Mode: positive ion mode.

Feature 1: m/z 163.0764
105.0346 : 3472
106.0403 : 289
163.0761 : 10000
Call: C10H11O2+; most likely C10H10O2 as [M+H]+. No structure assigned. RT 241 s.
Peak formulas, by exact mass: 163.0761: precursor | 105.0346: C7H5O+ (C3H6O lost)
Candidates for C10H10O2 [M+H]+, with the chance of each: 0.32 Allyl benzoate, C=CCOC(=O)c1ccccc1 | 0.06 Benzoylacetone, CC(=O)CC(=O)c1ccccc1 | 0.62 other

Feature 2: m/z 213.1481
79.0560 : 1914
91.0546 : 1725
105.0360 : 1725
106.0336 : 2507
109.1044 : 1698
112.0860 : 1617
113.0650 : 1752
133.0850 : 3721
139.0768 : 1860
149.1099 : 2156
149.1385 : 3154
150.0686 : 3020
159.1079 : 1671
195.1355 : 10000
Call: Ion formula probably C12H21O3+. RT 251 s.

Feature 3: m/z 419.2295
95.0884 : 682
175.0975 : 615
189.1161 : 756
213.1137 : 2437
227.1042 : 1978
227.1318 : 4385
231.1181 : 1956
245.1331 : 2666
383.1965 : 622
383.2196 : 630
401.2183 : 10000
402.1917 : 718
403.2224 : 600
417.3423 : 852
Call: Ion formula probably C20H35O9+. RT 247 s.
Peak formulas, by exact mass: 401.2183: C20H33O8+ (H2O lost) | 213.1137: C11H17O4+ | 175.0975: C8H15O4+

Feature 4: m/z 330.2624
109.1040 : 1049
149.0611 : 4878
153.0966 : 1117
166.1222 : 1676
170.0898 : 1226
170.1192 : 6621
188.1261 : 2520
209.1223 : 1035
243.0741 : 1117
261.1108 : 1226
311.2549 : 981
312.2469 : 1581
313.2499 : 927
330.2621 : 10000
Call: Ion formula probably C18H36NO4+. RT 241 s.

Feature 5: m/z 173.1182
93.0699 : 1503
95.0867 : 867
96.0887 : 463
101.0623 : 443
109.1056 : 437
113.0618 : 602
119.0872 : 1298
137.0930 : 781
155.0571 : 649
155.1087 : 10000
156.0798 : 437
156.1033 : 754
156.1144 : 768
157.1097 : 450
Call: Ion formula probably C9H17O3+. This scan alone may not settle the call. RT 224 s.

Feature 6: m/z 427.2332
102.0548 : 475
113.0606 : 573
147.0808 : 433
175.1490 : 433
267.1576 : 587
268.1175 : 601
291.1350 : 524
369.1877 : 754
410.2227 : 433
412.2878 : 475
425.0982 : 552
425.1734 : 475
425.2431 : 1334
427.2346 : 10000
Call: Ion formula probably C20H36NaO8+. This ion alone may not settle the call. RT 251 s.

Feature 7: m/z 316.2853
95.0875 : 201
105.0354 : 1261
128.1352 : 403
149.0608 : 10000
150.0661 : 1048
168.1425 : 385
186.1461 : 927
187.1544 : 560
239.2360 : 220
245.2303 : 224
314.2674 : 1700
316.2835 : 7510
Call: Ion formula probably C18H38NO3+. This scan alone may not settle the call. RT 254 s.

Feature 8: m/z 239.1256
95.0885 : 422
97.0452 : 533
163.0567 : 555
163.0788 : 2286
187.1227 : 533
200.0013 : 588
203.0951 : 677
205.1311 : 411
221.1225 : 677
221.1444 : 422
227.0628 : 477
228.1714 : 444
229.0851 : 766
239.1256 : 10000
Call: The ion is C13H19O4+. This scan alone may not settle the call. RT 234 s.

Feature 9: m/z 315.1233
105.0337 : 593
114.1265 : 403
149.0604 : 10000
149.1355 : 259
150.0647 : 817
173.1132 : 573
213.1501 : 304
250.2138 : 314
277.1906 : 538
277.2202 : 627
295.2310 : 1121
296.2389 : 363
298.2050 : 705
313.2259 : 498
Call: [M+H]+ of C18H18O5; a weak lead is Diethylene glycol dibenzoate, O=C(OCCOCCOC(=O)c1ccccc1)c1ccccc1 or something close to it. RT 251 s.
Peak formulas, by exact mass: 149.0604: C9H9O2+ | 105.0337: C7H5O+
Candidates for C18H18O5 [M+H]+, with the chance of each: 0.43 Diethylene glycol dibenzoate, O=C(OCCOCCOC(=O)c1ccccc1)c1ccccc1 | 0.57 other

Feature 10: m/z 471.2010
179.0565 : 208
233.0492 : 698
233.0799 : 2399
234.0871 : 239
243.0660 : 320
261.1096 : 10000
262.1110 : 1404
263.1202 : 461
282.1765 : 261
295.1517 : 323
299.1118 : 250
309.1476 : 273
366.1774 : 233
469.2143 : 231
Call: C24H32NaO8+; most likely C24H32O8 as [M+Na]+. No structure assigned. RT 242 s.

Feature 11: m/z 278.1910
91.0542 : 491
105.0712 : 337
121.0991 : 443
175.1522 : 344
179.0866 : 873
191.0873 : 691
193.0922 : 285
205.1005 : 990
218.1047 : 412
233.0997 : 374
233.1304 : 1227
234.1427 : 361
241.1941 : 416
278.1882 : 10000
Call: The ion is C20H24N+. RT 250 s.

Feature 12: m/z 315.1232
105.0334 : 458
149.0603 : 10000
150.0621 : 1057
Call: [M+H]+ of C18H18O5, probably Diethylene glycol dibenzoate, O=C(OCCOCCOC(=O)c1ccccc1)c1ccccc1. RT 226 s.
Peak formulas, by exact mass: 149.0603: C9H9O2+ | 105.0334: C7H5O+ benzoyl
Candidates for C18H18O5 [M+H]+, with the chance of each: 0.87 Diethylene glycol dibenzoate, O=C(OCCOCCOC(=O)c1ccccc1)c1ccccc1 | 0.13 other

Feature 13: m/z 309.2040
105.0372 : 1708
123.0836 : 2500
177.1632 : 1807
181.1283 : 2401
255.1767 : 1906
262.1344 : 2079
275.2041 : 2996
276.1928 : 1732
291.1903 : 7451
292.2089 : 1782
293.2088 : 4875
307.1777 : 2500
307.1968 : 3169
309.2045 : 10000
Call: Ion formula probably C18H29O4+. This scan alone may not settle the call. RT 240 s.

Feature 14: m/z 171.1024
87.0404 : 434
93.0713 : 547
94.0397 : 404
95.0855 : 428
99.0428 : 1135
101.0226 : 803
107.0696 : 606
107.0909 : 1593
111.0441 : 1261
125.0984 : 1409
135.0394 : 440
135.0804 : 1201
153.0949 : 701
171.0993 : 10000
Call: Mass differences fit CH2O2 to 125.0984. Small ions: 93.0713 C7H9+. RT 243 s.

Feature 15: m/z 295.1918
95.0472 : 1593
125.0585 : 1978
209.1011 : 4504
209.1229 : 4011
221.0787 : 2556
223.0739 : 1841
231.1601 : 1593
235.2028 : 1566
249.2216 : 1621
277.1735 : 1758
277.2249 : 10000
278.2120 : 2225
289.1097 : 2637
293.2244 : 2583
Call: Ion formula probably C17H27O4+. This scan alone may not settle the call. Some main peaks are unassigned, so the spectrum may be mixed. RT 231 s.

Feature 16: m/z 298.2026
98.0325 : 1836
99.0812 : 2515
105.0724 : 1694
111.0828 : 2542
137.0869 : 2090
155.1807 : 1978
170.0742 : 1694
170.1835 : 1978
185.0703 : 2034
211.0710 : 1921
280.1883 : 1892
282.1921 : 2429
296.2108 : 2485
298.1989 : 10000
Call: Ion formula probably C16H28NO4+. This scan alone may not settle the call. Some main peaks are unassigned, so the spectrum may be mixed. RT 229 s.

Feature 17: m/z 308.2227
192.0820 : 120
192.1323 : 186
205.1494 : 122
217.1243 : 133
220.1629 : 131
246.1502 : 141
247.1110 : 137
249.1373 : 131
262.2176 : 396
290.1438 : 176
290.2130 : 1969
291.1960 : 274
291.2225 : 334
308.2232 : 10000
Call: C18H30NO3+; most likely C18H29NO3 as [M+H]+. No structure assigned. RT 225 s.
Peak formulas, by exact mass: 308.2232: precursor | 291.1960: C18H27O3+ (NH3 lost) | 290.2130: C18H28NO2+ (H2O lost) | 262.2176: C17H28NO+ (CH2O2 lost) | 246.1502: C15H20NO2+ (C3H10O lost)
Candidates for C18H29NO3 [M+H]+, with the chance of each: 0.38 O=C(O)CC1(CN2CC3(CCCCC3)CC2=O)CCCCC1 | 0.03 CC(CC1=NOC2(C1)CC2C(=O)O)CC1CCCCC1(C)C | 0.03 CC1(C)CC2CC(C)(CN2C(=O)C2CCCCC2C(=O)O)C1 | 0.56 other

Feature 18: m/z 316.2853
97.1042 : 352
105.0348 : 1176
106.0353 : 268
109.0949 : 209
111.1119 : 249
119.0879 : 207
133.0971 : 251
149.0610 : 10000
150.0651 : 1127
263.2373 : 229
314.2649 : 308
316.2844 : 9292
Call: Ion formula probably C18H38NO3+. This scan alone may not settle the call. RT 221 s.

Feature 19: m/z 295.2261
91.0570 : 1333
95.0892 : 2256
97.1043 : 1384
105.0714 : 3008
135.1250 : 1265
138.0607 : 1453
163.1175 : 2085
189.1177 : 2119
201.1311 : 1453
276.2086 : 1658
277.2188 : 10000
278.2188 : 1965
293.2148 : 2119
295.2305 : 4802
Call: Ion formula probably C18H31O3+. Some main peaks are unassigned, so the spectrum may be mixed. RT 252 s.

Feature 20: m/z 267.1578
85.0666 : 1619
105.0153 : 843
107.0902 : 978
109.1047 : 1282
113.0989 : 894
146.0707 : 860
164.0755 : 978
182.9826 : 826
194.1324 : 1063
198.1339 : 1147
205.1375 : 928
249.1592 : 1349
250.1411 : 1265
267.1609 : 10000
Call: Ion formula probably C15H23O4+. This scan alone may not settle the call. RT 240 s.

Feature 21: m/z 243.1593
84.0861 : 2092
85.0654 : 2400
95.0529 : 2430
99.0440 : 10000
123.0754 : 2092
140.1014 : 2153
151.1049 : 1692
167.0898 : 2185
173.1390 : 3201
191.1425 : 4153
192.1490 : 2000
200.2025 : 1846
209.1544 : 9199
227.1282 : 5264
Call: Ion formula probably C13H23O4+. This scan alone may not settle the call. RT 222 s.

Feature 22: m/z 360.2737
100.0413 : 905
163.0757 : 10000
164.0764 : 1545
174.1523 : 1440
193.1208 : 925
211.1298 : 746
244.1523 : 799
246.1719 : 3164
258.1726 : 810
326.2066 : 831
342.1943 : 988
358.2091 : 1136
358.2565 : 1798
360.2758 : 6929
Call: Ion formula probably C19H38NO5+. RT 223 s.
Peak formulas, by exact mass: 360.2758: precursor | 258.1726: C13H24NO4+ | 246.1719: C12H24NO4+ | 244.1523: C12H22NO4+ | 193.1208: C12H17O2+ | 163.0757: C10H11O2+
Candidates for C19H37NO5 [M+H]+, with the chance of each: 0.11 CC1CCCCC1OCCCCCCN1CC(O)C(O)C(O)C1CO | 0.05 CC1CCC(OCCCCCCN2CC(O)C(O)C(O)C2CO)CC1 | 0.04 CC1CCCC(OCCCCCCN2CC(O)C(O)C(O)C2CO)C1 | 0.80 other

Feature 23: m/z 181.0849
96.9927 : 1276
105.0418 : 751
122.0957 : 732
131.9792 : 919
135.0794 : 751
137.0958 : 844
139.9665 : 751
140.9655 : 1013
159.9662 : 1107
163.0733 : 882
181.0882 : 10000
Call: C10H13O3+; most likely C10H12O3 as [M+H]+. No structure assigned. RT 228 s.

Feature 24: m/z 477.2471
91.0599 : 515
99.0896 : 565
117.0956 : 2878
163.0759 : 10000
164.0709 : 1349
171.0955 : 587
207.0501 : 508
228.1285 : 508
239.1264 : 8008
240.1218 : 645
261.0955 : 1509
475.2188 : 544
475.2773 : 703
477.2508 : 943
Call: C26H37O8+; most likely C13H18O4 as [2M+H]+. No structure assigned. Likely class: Benzene and substituted derivatives. This ion alone may not settle the call. RT 248 s.
Peak formulas, by exact mass: 477.2508: precursor | 261.0955: C11H17O7+ | 239.1264: C13H19O4+ | 207.0501: C7H11O7+ | 163.0759: C10H11O2+

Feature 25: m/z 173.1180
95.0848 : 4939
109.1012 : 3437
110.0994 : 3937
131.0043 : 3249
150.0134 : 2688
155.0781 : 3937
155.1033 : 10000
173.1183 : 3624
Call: The ion is C9H17O3+. This scan alone may not settle the call. RT 252 s.

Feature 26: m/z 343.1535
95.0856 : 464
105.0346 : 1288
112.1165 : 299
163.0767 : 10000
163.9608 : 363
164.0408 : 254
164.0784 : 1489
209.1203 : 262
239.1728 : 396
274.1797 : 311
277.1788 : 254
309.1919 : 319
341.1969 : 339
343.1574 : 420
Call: Tentatively Di(propylene glycol) dibenzoate, CC(COCC(C)OC(=O)c1ccccc1)OC(=O)c1ccccc1 (C20H22O5, [M+H]+). This scan alone may not settle the call. RT 226 s.
Peak formulas, by exact mass: 343.1574: precursor | 163.0767: C10H11O2+ | 105.0346: C7H5O+ | 95.0856: C7H11+
Candidates for C20H22O5 [M+H]+, with the chance of each: 0.53 Di(propylene glycol) dibenzoate, CC(COCC(C)OC(=O)c1ccccc1)OC(=O)c1ccccc1 | 0.05 2-(2-benzoyloxypropoxy)propyl benzoate, CC(COC(=O)c1ccccc1)OCC(C)OC(=O)c1ccccc1 | 0.05 3-(3-benzoyloxypropoxy)propyl benzoate, O=C(OCCCOCCCOC(=O)c1ccccc1)c1ccccc1 | 0.37 other

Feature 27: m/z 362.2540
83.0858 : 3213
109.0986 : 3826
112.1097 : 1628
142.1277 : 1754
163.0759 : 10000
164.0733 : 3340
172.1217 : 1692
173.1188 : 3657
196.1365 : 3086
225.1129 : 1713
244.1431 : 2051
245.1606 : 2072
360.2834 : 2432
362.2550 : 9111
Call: Small ions: 83.0858 C6H11+. RT 231 s.

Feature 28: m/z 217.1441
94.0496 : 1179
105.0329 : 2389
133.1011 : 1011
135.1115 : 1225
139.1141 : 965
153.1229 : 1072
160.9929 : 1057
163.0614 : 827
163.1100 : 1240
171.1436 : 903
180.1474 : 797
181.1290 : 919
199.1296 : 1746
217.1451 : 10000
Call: The ion is C11H21O4+. This scan alone may not settle the call. RT 234 s.

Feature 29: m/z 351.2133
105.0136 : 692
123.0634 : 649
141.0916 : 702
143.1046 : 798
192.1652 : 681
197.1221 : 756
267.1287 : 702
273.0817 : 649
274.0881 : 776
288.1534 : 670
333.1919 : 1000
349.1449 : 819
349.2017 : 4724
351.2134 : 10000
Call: Ion formula probably C20H31O5+. This scan alone may not settle the call. RT 234 s.

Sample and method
Species: Homo sapiens
Instrument: maXis
Preparation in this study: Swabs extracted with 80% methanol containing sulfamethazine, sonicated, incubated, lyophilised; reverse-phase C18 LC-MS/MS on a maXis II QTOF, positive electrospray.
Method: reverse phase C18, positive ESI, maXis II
Treatment: decomposition of donor body outdoors
Material: skin swab
Clinical group: deceased
Extract: 80% methanol
Study: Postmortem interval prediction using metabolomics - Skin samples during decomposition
